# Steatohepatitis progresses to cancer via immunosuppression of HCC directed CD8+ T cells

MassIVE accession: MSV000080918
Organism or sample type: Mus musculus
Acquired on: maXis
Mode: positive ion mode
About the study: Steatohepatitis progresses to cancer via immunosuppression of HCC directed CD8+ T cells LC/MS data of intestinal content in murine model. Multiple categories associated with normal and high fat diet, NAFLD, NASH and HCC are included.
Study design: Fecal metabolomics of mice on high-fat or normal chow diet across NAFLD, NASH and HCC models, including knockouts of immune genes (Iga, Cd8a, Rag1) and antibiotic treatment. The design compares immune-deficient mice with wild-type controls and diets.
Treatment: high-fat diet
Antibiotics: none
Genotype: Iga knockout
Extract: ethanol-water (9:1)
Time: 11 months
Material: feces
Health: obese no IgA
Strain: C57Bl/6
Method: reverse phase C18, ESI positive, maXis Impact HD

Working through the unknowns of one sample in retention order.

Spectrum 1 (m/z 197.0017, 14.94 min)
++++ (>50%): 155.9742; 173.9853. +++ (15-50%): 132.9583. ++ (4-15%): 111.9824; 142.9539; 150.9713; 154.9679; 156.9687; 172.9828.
Reads as inorganic or metal-containing ion.

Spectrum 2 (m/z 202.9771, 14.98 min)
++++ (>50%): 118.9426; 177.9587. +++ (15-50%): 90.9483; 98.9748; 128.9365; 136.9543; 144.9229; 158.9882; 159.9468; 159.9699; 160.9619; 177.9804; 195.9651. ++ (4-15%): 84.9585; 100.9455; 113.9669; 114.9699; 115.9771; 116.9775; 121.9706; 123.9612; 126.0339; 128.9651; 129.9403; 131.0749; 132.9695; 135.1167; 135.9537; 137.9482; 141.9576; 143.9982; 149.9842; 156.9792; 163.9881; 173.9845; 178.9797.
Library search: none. No confident formula. Losses from the precursor: HNCO to 159.9699, CO2 to 158.9882, C3H2O3 to 116.9775.

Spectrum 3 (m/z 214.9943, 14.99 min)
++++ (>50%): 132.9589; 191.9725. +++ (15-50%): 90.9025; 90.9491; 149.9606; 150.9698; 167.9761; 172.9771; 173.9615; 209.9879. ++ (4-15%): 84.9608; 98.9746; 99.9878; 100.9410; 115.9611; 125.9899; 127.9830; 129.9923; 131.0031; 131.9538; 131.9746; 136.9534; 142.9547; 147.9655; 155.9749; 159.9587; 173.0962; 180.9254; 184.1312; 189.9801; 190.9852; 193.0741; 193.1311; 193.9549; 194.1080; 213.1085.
Reads as inorganic or metal-containing ion.
